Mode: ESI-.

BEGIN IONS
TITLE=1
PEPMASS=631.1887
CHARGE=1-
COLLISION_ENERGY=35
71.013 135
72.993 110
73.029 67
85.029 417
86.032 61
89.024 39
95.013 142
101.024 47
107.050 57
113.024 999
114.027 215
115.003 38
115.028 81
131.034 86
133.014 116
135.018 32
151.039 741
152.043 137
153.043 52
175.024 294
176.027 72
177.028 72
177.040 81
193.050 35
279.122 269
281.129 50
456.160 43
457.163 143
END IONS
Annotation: Ion C27H35O17-, likely [M-H]- of C27H36O17; structure open. (p = 0.79). RT = 439 s.
Peak formulas, by exact mass: 279.122 C15H19O5-; 177.040 C6H9O6-; 175.024 C6H7O6-; 151.039 C8H7O3-; 133.014 C4H5O5-; 131.034 C5H7O4-; 113.024 C5H5O3-; 107.050 C7H7O-; 101.024 C4H5O3-; 95.013 C5H3O2-; 85.029 C4H5O2-; 73.029 C3H5O2-; 72.993 C2HO3-; 71.013 C3H3O2-

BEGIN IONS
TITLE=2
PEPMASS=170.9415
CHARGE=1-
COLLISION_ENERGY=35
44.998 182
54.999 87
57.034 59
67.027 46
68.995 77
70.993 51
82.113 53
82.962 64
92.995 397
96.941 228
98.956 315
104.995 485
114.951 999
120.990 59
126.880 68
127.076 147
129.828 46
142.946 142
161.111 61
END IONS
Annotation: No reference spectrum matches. Formula: undetermined. The spectrum may be mixed. RT = 439 s

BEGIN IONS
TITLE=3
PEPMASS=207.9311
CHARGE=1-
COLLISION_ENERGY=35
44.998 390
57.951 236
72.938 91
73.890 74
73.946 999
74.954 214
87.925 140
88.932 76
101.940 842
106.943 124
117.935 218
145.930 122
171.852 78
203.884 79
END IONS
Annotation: Reads as inorganic or metal-containing ion. (p = 0.80). RT = 439 s

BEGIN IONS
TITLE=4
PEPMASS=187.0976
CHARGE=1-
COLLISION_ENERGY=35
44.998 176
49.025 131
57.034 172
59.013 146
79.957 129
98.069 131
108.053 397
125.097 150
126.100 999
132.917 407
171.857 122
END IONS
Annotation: Tentative composition C9H15O4-. Much of the strong signal is not assigned to this ion. RT = 438 s

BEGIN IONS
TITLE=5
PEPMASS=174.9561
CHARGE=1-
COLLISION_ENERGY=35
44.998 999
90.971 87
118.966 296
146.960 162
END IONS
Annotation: Reads as inorganic or metal-containing ion. (p = 0.80). RT = 439 s

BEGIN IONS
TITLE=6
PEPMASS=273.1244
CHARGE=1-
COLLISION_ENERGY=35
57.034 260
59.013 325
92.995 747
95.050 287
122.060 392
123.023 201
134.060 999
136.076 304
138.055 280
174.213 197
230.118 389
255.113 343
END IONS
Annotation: Tentative composition C15H17N2O3-. (p = 0.51). RT = 439 s.
Peak formulas, by exact mass: 255.113 C15H15N2O2- (H2O lost); 230.118 C14H16NO2- (HNCO lost); 138.055 C7H8NO2-; 136.076 C8H10NO-; 134.060 C8H8NO-; 122.060 C7H8NO-; 95.050 C6H7O-; 59.013 C2H3O2-; 57.034 C3H5O-

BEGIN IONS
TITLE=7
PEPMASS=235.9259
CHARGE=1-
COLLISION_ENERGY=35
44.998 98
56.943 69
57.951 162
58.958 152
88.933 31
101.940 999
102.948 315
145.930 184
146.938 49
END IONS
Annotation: Reads as inorganic or metal-containing ion. (p = 0.80). RT = 439 s

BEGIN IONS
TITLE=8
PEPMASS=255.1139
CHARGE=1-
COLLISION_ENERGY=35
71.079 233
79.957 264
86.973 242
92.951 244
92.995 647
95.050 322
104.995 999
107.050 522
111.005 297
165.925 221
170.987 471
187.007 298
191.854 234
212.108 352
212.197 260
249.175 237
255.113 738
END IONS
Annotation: Composition C15H15N2O2-; not identified further. A better scan would help confirm this. Much of the strong signal is not assigned to this ion. RT = 439 s

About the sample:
Sample origin: Homo sapiens
MS platform: Thermo Orbitrap Fusion Lumos Tribrid
Run details: treatment: CD19 CAR T cell therapy; material: bone marrow serum; clinical group: leukemia, long-term responder to CD19 CAR T therapy; method: reversed-phase negative; time: day 28 after CAR T infusion; sample source: Bone marrow serum
Project: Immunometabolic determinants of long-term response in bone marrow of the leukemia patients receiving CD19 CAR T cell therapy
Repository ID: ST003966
